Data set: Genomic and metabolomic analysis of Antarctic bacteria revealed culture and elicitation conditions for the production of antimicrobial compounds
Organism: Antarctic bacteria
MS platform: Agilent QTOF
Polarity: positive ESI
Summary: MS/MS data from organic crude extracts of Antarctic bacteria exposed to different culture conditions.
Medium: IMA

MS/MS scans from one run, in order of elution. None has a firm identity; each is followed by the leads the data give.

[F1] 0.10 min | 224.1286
40-100%: m/z 77.0369 [C6H5+]
10-40%: m/z 51.0215 [C4H3+] 65.0385 [C5H5+] 78.0420 91.0512
0-10%: m/z 58.9606 60.9847
-> Ion formula probably C12H18NO3+. A better scan would help confirm this.

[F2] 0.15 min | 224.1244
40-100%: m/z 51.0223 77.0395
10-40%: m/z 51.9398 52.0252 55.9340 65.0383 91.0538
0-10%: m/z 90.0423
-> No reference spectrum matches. Tentative formulas, best first: C8H22N3S2+ 0.09.

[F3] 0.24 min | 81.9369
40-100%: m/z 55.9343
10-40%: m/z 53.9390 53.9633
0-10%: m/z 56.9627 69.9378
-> Reads as inorganic or metal-containing ion.

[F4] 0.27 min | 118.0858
40-100%: m/z 58.0649 [C3H8N+ (C2H4O2 lost)]
10-40%: m/z 55.9337
-> Ion formula C5H12NO2+; adduct and structure open.

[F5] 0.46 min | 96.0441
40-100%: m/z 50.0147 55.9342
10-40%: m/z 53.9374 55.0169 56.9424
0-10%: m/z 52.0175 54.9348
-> Ion formula probably C5H6NO+. Much of the strong signal is not assigned to this ion.

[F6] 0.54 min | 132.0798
40-100%: m/z 51.0223 [C4H3+ (C5H7N lost)] 63.0224 [C5H3+ (C4H7N lost)]
10-40%: m/z 50.0150 52.0282 53.0390 [C4H5+ (C5H5N lost)] 53.9400 67.0405 74.0151 77.0380 [C6H5+ (C3H5N lost)] 89.0388 [C7H5+ (C2H5N lost)]
-> Ion formula C9H10N+; adduct and structure open. A better scan would help confirm this.

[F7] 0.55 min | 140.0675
40-100%: m/z 63.0228 [C5H3+ (H8NNaO2 lost)]
10-40%: m/z 50.0145 51.0224 [C4H3+ (CH8NNaO2 lost)] 61.0074 62.0150 64.0317 74.0131 86.0143
0-10%: m/z 53.9374 89.0372
-> Likely formula C5H11NO2 ([M+Na]+, ion C5H11NNaO2+). This ion alone may not settle the call.

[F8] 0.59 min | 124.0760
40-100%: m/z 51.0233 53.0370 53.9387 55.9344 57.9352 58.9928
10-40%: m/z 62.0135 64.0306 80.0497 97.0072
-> Ion formula C7H10NO+; adduct and structure open. A better scan would help confirm this. Much of the strong signal is not assigned to this ion.

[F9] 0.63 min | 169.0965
40-100%: m/z 54.0429 63.0222 [C5H3+] 70.0633 [C4H8N+ (C4H5NO2 lost)]
10-40%: m/z 56.0476 68.0508 [C4H6N+] 71.0715
0-10%: m/z 115.0390
-> Likely formula C8H12N2O2 ([M+H]+, ion C8H13N2O2+).
Candidates for C8H12N2O2 [M+H]+, with the chance of each: 5-methyl-4-(3-methylazetidin-3-yl)oxy-1,2-oxazole, Cc1oncc1OC1(C)CNC1 (0.12); C=c1[nH]c(=C(C)N(C)C)c(=O)o1 (0.05); not listed (0.83)

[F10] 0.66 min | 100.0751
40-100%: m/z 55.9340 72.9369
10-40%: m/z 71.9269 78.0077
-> Ion formula probably C5H10NO+. Much of the strong signal is not assigned to this ion.

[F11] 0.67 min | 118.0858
40-100%: m/z 51.0227 [C4H3+ (CH9NO2 lost)] 56.0508 [C3H6N+ (C2H6O2 lost)] 63.0217
10-40%: m/z 50.0142 55.9314 57.0580 58.0651 [C3H8N+ (C2H4O2 lost)] 60.9851 69.9378 76.0284
-> Ion formula probably C5H12NO2+.

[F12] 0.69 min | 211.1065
40-100%: m/z 58.0273 [C2H4NO+] 70.0288 [C3H4NO+] 72.9370
10-40%: m/z 51.0219 [C4H3+] 65.0384 [C5H5+] 70.0617 81.9392 85.0355 126.0544 [C6H8NO2+ (C4H7NO lost)] 129.0606
-> Ion formula probably C10H15N2O3+. A better scan would help confirm this.

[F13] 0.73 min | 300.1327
40-100%: m/z 77.0380 [C6H5+]
10-40%: m/z 51.0223 [C4H3+] 78.0425 91.0537 [C7H7+] 119.0603 [C7H7N2+]
0-10%: m/z 92.0503 [C6H6N+] 93.0580 94.0643 [C6H8N+] 117.0564
-> Likely formula C16H17N3O3 ([M+H]+, ion C16H18N3O3+).

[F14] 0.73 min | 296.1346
40-100%: m/z 93.0313 120.0428 121.0484 [C4H9O4+] 122.0579 164.0912
10-40%: m/z 71.0106 71.0587 [C3H7N2+] 77.0364 95.0590 [C5H7N2+] 108.0421
-> Likely N6,N6-Dimethyladenosine, CN(C)c1ncnc2c1ncn2C1OC(CO)C(O)C1O (C12H17N5O4, [M+H]+).
Candidates for C12H17N5O4 [M+H]+, with the chance of each: N6,N6-Dimethyladenosine, CN(C)c1ncnc2c1ncn2C1OC(CO)C(O)C1O (0.74); not listed (0.26)

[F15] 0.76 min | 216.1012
40-100%: m/z 77.0383 [C6H5+]
10-40%: m/z 51.0226 [C4H3+] 63.0223 [C5H3+] 89.0388 [C7H5+] 103.0530 [C8H7+] 130.0643 [C9H8N+ (C4H6O2 lost)]
0-10%: m/z 52.0288 78.0459 91.0275 128.0564
-> Ion formula probably C13H14NO2+.

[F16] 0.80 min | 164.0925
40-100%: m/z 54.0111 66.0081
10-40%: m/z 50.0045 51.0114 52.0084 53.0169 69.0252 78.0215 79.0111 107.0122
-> Ion formula C7H10N5+; adduct and structure open. A better scan would help confirm this. Much of the strong signal is not assigned to this ion.

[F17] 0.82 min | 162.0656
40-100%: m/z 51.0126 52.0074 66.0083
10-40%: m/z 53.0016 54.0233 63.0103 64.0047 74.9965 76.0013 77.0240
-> Ion formula C8H8N3O+; adduct and structure open. A better scan would help confirm this. Much of the strong signal is not assigned to this ion.

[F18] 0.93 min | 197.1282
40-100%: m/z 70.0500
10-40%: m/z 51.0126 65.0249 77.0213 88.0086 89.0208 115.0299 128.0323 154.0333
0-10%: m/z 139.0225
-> Ion formula probably C10H17N2O2+. A better scan would help confirm this. Much of the strong signal is not assigned to this ion.

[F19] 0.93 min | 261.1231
40-100%: m/z 70.0501 77.0216 [C2H5O3+] 107.0263
10-40%: m/z 51.0106 55.0054 65.0252 79.0360 91.0341
0-10%: m/z 68.0342 78.0249
-> Likely cyclo(tyrosyl-prolyl), O=C1NC(Cc2ccc(O)cc2)C(=O)N2CCCC12 or a close isomer (C14H16N2O3, [M+H]+). Class: Carboxylic acids and derivatives. A better scan would help confirm this.
Candidates for C14H16N2O3 [M+H]+, with the chance of each: cyclo(tyrosyl-prolyl), O=C1NC(Cc2ccc(O)cc2)C(=O)N2CCCC12 (0.86); not listed (0.14)

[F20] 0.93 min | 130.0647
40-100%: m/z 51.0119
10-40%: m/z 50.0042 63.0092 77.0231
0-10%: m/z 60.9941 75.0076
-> Ion formula probably C9H8N+. Much of the strong signal is not assigned to this ion.

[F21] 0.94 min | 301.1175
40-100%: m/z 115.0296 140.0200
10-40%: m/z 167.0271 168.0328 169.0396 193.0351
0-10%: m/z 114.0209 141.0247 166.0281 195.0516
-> Likely formula C16H16N2O4 ([M+H]+, ion C16H17N2O4+). Class: Harmala alkaloids. A better scan would help confirm this.
Candidates for C16H16N2O4 [M+H]+, with the chance of each: 3,4,5-trihydroxy-1-(9H-pyrido[3,4-b]indol-1-yl)pentan-1-one, O=C(CC(O)C(O)CO)c1nccc2c1[nH]c1ccccc12 (0.42); not listed (0.58)

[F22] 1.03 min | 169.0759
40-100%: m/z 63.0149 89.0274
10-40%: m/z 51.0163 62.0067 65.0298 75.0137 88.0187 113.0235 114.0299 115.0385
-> Ion formula C11H9N2+; adduct and structure open. A better scan would help confirm this. Much of the strong signal is not assigned to this ion.

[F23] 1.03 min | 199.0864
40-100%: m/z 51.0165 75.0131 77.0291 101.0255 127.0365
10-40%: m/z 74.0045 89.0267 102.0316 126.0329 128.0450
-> Ion formula C12H11N2O+; adduct and structure open. A better scan would help confirm this. Much of the strong signal is not assigned to this ion.

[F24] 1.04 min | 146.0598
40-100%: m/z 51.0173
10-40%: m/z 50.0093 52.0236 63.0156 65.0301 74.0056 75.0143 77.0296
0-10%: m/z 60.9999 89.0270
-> Ion formula C9H8NO+; adduct and structure open. Much of the strong signal is not assigned to this ion.

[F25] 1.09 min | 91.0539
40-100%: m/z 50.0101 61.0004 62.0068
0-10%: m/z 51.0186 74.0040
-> Ion formula probably C7H7+. A better scan would help confirm this. Much of the strong signal is not assigned to this ion.

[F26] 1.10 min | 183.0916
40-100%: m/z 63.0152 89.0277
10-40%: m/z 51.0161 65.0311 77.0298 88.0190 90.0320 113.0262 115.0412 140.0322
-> Ion formula probably C12H11N2+. A better scan would help confirm this. Much of the strong signal is not assigned to this ion.

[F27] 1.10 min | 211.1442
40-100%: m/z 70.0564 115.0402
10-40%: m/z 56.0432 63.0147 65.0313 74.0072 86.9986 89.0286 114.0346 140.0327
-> Ion formula probably C11H19N2O2+. A better scan would help confirm this. Much of the strong signal is not assigned to this ion.

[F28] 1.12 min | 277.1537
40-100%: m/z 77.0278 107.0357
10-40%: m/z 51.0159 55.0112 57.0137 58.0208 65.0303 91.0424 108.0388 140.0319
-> Ion formula C15H21N2O3+; adduct and structure open. A better scan would help confirm this. Much of the strong signal is not assigned to this ion.

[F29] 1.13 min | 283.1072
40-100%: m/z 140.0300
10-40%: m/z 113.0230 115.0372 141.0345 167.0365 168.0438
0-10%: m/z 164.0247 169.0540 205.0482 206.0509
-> Ion formula C16H15N2O3+; adduct and structure open. A better scan would help confirm this. Much of the strong signal is not assigned to this ion.

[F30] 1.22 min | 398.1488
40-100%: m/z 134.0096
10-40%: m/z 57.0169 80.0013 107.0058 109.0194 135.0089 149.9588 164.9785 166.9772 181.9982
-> Likely formula C16H23N5O5S ([M+H]+, ion C16H24N5O5S+). Class: Purine nucleosides. A better scan would help confirm this.
Candidates for C16H23N5O5S [M+H]+, with the chance of each: 2-Methylthioribosyl-trans-zeatin, CSc1nc(NCC=C(C)CO)c2ncn(C3OC(CO)C(O)C3O)c2n1 (0.10); C=C(C)CC(O)Nc1nc(SC)nc2c1ncn2C1OC(CO)C(O)C1O (0.03); not listed (0.87)
